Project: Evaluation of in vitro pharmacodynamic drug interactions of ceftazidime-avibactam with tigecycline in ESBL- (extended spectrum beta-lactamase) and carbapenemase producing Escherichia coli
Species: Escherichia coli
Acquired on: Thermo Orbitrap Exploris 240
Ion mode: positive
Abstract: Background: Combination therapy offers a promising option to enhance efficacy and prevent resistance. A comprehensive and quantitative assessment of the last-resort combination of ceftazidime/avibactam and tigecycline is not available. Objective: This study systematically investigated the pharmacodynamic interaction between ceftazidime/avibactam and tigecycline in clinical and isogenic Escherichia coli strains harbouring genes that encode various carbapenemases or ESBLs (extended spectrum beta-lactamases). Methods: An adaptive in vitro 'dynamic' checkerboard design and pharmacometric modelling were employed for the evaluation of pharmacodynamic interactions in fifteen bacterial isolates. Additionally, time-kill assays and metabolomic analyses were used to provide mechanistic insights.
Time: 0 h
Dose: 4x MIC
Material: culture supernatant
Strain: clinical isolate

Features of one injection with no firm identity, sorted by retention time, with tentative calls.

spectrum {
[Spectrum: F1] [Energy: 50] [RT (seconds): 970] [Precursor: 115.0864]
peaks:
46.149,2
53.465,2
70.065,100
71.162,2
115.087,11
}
The ion is C5H11N2O+. Likely class: Carboxylic acids and derivatives. This scan alone may not settle the call.
Fragment ions: 70.065 C4H8N+ (CH3NO lost); 115.087 C5H11N2O+ (precursor)
Possible structures (probability): Ornithine, NCCCC(N)C(=O)O as [M+H-H2O]+, p=30%; prolinamide, NC(=O)C1CCCN1 as [M+H]+, p=7%; 3-methylazetidine-2-carboxamide, CC1CNC1C(N)=O as [M+H]+, p=3%; not listed, p=60%

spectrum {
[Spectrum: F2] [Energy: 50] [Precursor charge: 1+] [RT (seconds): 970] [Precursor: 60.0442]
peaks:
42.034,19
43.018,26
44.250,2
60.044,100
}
The ion is C2H6NO+. Likely class: Carboximidic acids and derivatives. Possibly formed in the source.
Fragment ions: 42.034 C2H4N+ (H2O lost); 43.018 C2H3O+ (NH3 lost); 60.044 C2H6NO+ (precursor)

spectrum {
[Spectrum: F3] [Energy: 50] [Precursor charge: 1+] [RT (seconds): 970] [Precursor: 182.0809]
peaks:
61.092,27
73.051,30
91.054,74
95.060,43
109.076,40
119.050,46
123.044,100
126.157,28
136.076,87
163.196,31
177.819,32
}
C9H12NO3+; most likely C9H11NO3 as [M+H]+. No structure assigned. This scan alone may not settle the call.
Fragment ions: 91.054 C7H7+ (C2H5NO3 lost); 119.050 C8H7O+ (CH5NO2 lost); 123.044 C7H7O2+ (C2H5NO lost); 136.076 C8H10NO+ (CH2O2 lost)
Possible structures for C9H11NO3 [M+H]+ (probability): Tyrosine, NC(Cc1ccc(O)cc1)C(=O)O, p=39%; o-Tyrosine, NC(Cc1ccccc1O)C(=O)O, p=3%; 3-Hydroxyphenylalanine, NC(Cc1cccc(O)c1)C(=O)O, p=3%; not listed, p=55%

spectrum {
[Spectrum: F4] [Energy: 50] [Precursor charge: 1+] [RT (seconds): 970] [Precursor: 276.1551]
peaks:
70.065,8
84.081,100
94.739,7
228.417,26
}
C11H22N3O5+; most likely C11H21N3O5 as [M+H]+. No structure assigned. Likely class: Carboxylic acids and derivatives. This scan alone may not settle the call.
Fragment ions: 70.065 C4H8N+; 84.081 C5H10N+
Possible structures for C11H21N3O5 [M+H]+ (probability): lysylglutamic acid, NCCCCC(N)C(=O)NC(CCC(=O)O)C(=O)O, p=48%; gamma-Glutamyllysine, NCCCCC(NC(=O)CCC(N)C(=O)O)C(=O)O, p=3%; not listed, p=49%

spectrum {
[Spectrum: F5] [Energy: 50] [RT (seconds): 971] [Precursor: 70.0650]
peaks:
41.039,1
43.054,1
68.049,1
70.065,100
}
The ion is C4H8N+.
Fragment ions: 41.039 C3H5+ (CH3N lost); 43.054 C3H7+ (HCN lost); 70.065 C4H8N+ (precursor)

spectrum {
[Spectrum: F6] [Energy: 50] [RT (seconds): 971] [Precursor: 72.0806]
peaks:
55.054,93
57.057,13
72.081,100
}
The ion is C4H10N+. Possibly formed in the source.
Fragment ions: 55.054 C4H7+ (NH3 lost); 72.081 C4H10N+ (precursor)

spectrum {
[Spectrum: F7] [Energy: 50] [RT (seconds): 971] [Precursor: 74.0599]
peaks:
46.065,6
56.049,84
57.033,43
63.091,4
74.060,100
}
The ion is C3H8NO+. Possibly formed in the source.
Fragment ions: 46.065 C2H8N+ (CO lost); 56.049 C3H6N+ (H2O lost); 57.033 C3H5O+ (NH3 lost); 74.060 C3H8NO+ (precursor)

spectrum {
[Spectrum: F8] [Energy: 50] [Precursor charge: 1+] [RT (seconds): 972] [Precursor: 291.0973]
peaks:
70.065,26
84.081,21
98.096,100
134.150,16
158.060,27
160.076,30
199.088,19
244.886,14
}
Best ion formula, uncertain: C14H15N2O5+.

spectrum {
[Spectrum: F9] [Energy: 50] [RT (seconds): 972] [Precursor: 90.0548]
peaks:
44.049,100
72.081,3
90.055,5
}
[M+H]+ of C3H7NO2; best candidate, uncertain: Alanine, CC(N)C(=O)O. Likely class: Carboxylic acids and derivatives.
Fragment ions: 44.049 C2H6N+ (CH2O2 lost); 90.055 C3H8NO2+ (precursor)
Possible structures for C3H7NO2 [M+H]+ (probability): Alanine, CC(N)C(=O)O, p=51%; Sarcosine, CNCC(=O)O, p=13%; not listed, p=36%

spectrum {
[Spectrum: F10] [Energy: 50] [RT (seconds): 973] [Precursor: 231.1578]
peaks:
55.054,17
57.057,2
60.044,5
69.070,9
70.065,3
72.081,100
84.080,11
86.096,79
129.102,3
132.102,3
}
Low-mass fragments fit 86.096 C5H12N+, 84.080 C5H10N+, 72.081 C4H10N+, 69.070 C5H9+, 55.054 C4H7+. Commonly read as 86.096 (leucine or isoleucine immonium), though other structures fit. No confident formula. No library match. The spectrum may be mixed.

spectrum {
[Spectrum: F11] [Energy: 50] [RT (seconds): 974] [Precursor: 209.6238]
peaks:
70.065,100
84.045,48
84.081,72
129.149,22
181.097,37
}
No confident formula. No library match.

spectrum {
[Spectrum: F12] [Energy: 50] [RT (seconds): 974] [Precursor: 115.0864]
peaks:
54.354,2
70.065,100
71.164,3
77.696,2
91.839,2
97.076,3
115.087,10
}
The ion is C5H11N2O+. Likely class: Carboxylic acids and derivatives.
Fragment ions: 70.065 C4H8N+ (CH3NO lost); 115.087 C5H11N2O+ (precursor)
Possible structures (probability): 3-aminopiperidin-2-one, NC1CCCNC1=O as [M+H]+, p=27%; Ornithine, NCCCC(N)C(=O)O as [M+H-H2O]+, p=27%; prolinamide, NC(=O)C1CCCN1 as [M+H]+, p=7%; not listed, p=39%

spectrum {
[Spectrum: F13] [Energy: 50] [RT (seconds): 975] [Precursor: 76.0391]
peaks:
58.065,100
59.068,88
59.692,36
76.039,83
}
Best ion formula, uncertain: C2H6NO2+. Much of the strong signal is not assigned to this ion.

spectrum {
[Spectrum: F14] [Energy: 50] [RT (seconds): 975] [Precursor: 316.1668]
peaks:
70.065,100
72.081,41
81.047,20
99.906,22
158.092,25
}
Low-mass fragments fit 158.092 C6H12N3O2+, 72.081 C4H10N+, 70.065 C4H8N+. Commonly read as 70.065 (proline immonium), though other structures fit. No confident formula. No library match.

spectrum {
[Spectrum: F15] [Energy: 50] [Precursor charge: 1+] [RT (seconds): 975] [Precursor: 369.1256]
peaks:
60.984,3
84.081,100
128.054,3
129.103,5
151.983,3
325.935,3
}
Best ion formula, uncertain: C12H25N4O5S2+.
Fragment ions: 84.081 C5H10N+; 129.103 C6H13N2O+
Possible structures for C12H24N4O5S2 [M+H]+ (probability): NCCCCC(N)C(=O)NC(CSSCC(N)C(=O)O)C(=O)O (in silico), p=13%; not listed, p=87%

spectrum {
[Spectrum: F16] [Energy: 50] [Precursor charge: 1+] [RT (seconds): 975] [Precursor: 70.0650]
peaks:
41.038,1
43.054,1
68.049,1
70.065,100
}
The ion is C4H8N+.
Fragment ions: 41.038 C3H5+ (CH3N lost); 43.054 C3H7+ (HCN lost); 70.065 C4H8N+ (precursor)

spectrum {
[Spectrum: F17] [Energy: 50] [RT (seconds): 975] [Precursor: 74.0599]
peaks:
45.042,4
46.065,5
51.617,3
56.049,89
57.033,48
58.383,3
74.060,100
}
C3H8NO+; most likely C3H7NO as [M+H]+. No structure assigned.
Fragment ions: 46.065 C2H8N+ (CO lost); 56.049 C3H6N+ (H2O lost); 57.033 C3H5O+ (NH3 lost); 74.060 C3H8NO+ (precursor)
Possible structures for C3H7NO [M+H]+ (probability): Aminoacetone, CC(=O)CN, p=39%; Propanamide, CCC(N)=O, p=9%; 2-aminoprop-2-en-1-ol, C=C(N)CO, p=3%; not listed, p=49%

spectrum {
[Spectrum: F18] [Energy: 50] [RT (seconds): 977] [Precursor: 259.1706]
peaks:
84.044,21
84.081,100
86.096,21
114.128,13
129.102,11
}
No confident formula. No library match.

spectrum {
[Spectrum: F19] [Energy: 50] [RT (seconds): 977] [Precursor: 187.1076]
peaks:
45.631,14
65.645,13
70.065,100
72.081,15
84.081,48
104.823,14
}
The ion is C8H15N2O3+.
Fragment ions: 70.065 C4H8N+; 72.081 C4H10N+; 84.081 C5H10N+

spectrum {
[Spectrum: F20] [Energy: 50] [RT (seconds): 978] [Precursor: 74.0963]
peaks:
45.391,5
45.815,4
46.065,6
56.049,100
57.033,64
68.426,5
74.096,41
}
Best ion formula, uncertain: C4H12N+. Much of the strong signal is not assigned to this ion. The spectrum may be mixed.

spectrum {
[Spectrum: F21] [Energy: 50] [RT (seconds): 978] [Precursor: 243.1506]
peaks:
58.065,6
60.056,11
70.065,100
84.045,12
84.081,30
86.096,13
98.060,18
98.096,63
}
Low-mass fragments fit 98.096 C6H12N+, 98.060 C5H8NO+, 86.096 C5H12N+, 84.081 C5H10N+, 84.045 C4H6NO+, 70.065 C4H8N+, 58.065 C3H8N+. Commonly read as 84.081 (lysine or pipecolate immonium), 70.065 (proline immonium), though other structures fit. No confident formula. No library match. The spectrum may be mixed.

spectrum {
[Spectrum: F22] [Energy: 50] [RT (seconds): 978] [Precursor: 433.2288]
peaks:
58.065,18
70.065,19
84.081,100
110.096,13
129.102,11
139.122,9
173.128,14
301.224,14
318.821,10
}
Ranked ion formulas (unconfirmed): C18H33N4O8+ (84% of fragment height). The first would be C18H32N4O8 as [M+H]+. If C18H33N4O8+: assigned ions: 173.128 C8H17N2O2+, 139.122 C8H15N2+, 129.102 C6H13N2O+, 110.096 C7H12N+, 84.081 C5H10N+, 70.065 C4H8N+, 58.065 C3H8N+. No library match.
